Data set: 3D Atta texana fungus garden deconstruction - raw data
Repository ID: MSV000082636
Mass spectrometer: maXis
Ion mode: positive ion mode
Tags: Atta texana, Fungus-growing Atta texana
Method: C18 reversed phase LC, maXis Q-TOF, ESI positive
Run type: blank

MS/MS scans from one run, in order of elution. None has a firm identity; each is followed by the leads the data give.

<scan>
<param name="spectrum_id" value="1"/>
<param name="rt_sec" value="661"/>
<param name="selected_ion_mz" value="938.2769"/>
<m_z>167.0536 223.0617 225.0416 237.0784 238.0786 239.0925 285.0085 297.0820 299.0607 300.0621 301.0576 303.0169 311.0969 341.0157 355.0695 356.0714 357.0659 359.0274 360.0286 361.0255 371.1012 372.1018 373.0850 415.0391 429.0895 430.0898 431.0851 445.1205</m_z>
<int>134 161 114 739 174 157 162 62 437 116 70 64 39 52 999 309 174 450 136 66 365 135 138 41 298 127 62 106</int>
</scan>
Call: Reads as siloxane background ion.

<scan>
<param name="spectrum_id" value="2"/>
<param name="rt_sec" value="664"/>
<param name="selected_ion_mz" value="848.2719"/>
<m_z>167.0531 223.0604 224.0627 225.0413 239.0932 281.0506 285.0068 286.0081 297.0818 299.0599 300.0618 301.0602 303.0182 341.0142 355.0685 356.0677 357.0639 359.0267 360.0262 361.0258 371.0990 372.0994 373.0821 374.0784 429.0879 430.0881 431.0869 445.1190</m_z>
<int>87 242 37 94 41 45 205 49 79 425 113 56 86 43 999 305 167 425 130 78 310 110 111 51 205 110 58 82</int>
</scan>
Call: Reads as siloxane background ion.

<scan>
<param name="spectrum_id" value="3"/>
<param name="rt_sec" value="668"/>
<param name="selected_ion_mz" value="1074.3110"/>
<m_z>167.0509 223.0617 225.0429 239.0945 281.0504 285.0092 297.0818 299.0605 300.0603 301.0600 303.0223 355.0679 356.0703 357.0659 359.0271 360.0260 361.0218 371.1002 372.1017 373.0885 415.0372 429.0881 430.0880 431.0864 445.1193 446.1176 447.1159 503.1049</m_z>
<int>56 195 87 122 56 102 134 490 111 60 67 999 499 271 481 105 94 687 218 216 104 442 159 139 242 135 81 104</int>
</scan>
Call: Reads as siloxane background ion.

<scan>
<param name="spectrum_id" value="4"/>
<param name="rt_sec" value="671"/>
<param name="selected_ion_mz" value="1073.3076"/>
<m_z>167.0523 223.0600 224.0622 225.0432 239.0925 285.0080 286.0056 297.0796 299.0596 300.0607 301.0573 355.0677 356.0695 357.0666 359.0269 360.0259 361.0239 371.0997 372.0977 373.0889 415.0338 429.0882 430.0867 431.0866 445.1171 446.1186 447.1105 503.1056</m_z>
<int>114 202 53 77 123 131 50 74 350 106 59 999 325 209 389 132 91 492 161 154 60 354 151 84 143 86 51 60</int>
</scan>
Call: Reads as siloxane background ion.

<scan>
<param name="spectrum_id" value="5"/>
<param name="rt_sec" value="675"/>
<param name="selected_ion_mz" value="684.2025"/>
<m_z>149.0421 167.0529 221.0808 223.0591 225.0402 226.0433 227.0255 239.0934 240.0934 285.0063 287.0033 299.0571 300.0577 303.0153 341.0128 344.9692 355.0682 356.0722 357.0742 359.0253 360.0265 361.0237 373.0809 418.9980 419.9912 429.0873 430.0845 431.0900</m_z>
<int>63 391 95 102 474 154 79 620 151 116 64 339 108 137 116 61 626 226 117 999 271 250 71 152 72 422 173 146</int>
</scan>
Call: Reads as siloxane background ion.

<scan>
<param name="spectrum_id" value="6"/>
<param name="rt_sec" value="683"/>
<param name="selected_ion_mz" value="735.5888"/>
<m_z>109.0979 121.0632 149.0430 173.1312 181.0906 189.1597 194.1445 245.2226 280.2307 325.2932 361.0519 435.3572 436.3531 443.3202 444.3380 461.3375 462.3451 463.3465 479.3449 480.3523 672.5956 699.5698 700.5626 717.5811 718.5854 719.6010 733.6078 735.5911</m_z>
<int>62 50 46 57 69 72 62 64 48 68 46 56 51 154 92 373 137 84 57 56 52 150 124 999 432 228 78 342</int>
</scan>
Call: Ion formula probably C46H80NaO5+.
Peak assignments: 735.5911 = C46H80NaO5+ precursor; 717.5811 = C46H78NaO4+ loss of H2O; 462.3451 = C30H47NaO2+•; 461.3375 = C30H46NaO2+; 435.3572 = C29H48NaO+; 121.0632 = C6H10NaO+

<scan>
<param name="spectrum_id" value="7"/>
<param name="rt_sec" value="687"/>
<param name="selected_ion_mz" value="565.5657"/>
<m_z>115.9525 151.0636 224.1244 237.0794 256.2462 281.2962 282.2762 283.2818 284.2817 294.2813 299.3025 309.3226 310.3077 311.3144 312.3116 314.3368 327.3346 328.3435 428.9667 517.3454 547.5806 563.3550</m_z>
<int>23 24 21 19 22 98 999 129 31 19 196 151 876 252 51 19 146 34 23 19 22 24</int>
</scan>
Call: Composition C36H73N2O2+; not identified further. This scan alone may not settle the call. Some main peaks are unassigned, so the spectrum may be mixed.

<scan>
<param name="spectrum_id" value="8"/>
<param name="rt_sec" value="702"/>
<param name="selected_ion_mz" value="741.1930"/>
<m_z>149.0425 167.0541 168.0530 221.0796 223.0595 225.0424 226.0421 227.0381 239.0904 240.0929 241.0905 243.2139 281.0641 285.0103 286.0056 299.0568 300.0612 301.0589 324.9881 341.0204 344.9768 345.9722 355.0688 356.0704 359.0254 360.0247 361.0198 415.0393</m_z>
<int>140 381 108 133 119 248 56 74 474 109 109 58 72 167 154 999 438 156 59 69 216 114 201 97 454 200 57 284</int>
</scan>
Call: Reads as siloxane background ion.

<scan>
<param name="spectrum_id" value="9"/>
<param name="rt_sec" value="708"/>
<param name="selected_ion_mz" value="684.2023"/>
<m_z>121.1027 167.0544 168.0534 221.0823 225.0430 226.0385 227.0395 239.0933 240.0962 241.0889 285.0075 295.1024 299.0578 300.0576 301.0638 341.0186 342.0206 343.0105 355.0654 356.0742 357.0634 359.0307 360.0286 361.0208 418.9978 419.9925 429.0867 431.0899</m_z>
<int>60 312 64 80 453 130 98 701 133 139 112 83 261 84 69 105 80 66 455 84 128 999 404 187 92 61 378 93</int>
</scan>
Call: Reads as siloxane background ion.

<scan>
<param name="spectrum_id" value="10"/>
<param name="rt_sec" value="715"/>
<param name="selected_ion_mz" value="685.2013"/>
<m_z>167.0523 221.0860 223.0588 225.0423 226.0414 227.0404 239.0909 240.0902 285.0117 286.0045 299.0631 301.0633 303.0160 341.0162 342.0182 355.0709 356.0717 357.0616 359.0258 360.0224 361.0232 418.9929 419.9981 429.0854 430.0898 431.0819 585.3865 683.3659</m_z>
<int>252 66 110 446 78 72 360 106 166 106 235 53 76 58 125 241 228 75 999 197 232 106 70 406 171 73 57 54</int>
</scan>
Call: Reads as siloxane background ion. This scan alone may not settle the call.

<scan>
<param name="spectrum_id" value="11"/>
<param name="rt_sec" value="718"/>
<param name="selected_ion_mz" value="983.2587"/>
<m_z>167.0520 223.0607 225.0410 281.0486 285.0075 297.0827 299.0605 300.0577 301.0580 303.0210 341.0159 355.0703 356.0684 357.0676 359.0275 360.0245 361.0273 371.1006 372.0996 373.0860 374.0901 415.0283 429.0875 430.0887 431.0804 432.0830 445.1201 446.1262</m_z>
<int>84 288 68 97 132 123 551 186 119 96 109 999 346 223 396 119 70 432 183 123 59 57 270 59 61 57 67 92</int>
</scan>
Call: Reads as siloxane background ion.

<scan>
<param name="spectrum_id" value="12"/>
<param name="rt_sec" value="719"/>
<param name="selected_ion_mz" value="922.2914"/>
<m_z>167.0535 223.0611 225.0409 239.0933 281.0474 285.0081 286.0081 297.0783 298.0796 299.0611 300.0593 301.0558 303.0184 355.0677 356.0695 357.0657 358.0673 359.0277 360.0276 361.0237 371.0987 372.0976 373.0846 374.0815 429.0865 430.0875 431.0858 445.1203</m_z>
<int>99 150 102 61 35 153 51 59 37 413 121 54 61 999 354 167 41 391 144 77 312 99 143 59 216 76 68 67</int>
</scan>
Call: Reads as siloxane background ion.

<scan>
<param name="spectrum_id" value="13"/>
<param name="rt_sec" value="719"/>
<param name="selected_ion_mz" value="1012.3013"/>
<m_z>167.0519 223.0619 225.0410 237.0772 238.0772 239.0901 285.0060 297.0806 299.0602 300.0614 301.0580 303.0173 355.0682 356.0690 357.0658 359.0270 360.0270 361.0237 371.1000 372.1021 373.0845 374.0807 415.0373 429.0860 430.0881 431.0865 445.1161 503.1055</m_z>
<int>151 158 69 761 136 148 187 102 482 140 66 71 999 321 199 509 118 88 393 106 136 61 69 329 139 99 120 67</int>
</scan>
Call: Reads as siloxane background ion.

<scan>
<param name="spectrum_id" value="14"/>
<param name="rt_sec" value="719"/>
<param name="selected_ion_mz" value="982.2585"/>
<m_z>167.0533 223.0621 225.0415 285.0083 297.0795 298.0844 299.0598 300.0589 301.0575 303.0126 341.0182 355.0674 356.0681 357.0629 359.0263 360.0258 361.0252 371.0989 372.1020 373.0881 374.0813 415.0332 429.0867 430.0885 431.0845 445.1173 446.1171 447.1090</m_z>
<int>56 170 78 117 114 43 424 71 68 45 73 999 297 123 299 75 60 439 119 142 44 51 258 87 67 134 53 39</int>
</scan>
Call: Reads as siloxane background ion.

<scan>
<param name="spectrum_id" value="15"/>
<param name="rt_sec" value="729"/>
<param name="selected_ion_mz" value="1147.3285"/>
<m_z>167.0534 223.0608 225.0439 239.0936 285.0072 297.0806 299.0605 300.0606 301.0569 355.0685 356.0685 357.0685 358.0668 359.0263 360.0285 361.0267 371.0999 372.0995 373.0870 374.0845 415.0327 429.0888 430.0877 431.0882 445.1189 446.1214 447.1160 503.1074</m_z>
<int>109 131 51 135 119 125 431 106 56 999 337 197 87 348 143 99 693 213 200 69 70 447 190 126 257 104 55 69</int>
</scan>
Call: Reads as siloxane background ion.

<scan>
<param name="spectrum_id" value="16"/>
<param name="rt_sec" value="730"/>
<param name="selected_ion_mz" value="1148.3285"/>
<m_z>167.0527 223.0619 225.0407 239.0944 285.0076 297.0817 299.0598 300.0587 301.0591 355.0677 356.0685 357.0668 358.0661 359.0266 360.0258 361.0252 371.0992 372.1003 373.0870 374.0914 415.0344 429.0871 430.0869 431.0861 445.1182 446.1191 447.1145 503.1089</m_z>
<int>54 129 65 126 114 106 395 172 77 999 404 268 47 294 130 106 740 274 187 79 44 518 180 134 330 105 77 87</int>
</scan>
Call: Reads as siloxane background ion.

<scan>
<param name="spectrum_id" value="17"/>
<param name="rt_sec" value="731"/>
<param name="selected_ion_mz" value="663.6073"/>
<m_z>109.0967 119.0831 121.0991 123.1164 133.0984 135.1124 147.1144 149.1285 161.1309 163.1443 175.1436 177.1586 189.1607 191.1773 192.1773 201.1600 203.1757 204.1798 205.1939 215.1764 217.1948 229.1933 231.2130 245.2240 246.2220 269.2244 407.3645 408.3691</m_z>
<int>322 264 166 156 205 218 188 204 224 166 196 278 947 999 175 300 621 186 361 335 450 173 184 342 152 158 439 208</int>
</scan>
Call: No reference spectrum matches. Formula: undetermined. By mass alone: 149.1285 C6H17N2O2+, 135.1124 C5H15N2O2+, 123.1164 C9H15+.

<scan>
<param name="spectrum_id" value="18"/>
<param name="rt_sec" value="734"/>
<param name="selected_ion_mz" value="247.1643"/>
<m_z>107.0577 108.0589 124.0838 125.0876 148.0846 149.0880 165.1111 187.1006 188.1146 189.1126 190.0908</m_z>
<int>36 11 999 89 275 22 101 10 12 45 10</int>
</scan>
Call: Ion formula probably C11H23N2O4+. This scan alone may not settle the call.

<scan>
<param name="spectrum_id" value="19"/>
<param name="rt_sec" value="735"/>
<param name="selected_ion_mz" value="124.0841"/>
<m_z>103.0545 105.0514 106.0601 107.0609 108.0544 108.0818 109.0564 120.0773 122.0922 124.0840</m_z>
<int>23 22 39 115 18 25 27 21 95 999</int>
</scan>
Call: Ion formula probably C4H11N3Na+. Possibly formed in the source.
